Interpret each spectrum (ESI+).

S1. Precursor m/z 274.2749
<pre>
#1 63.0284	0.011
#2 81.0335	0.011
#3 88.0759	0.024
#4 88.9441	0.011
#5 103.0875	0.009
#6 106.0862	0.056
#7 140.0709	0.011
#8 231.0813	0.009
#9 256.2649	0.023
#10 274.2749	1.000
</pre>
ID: [M+H]+ of C16H35NO2; a weak lead is Lauryldiethanolamine, CCCCCCCCCCCCN(CCO)CCO or something close to it. Observed at 4.5 min. CE 30.
Fragment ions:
  88.0759 = C4H10NO+
  106.0862 = C4H12NO2+
  256.2649 = C16H34NO+ (H2O lost)
  274.2749 = C16H36NO2+ precursor
Possible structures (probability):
  Lauryldiethanolamine, CCCCCCCCCCCCN(CCO)CCO as [M+H]+ (56%)
  Palmitic acid, CCCCCCCCCCCCCCCC(=O)O as [M+NH4]+ (10%)
  not listed (34%)

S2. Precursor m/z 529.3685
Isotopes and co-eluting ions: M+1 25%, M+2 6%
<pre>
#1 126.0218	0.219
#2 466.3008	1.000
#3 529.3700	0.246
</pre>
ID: C28H53N2O5S+; most likely C28H49NO5S as [M+NH4]+. No structure assigned. Observed at 4.5 min. CE 30.
Fragment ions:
  126.0218 = C2H8NO3S+
  466.3008 = C26H44NO4S+ (C2H9NO lost)
  529.3700 = C28H53N2O5S+ precursor
Possible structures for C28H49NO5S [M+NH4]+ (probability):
  CCOC1CCC2(C)C(CCC3C2CCC2(C)C(C(C)CCC(=O)NCCS(=O)(=O)O)CCC32)C1 (in silico) (22%)
  not listed (78%)

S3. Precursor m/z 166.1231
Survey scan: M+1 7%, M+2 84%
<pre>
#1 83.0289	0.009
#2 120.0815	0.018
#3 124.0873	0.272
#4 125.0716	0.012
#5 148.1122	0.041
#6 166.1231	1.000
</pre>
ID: Composition C10H16NO+; not identified further. Observed at 4.5 min. CE 30.

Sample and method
Sample origin: Homo sapiens
Mass spectrometer: Thermo Q Exactive Plus Orbitrap
Method: HILIC, positive mode
Material: jejunum lumen supernatant
Time: time point 14
Sample: factor: Time point 14
Project: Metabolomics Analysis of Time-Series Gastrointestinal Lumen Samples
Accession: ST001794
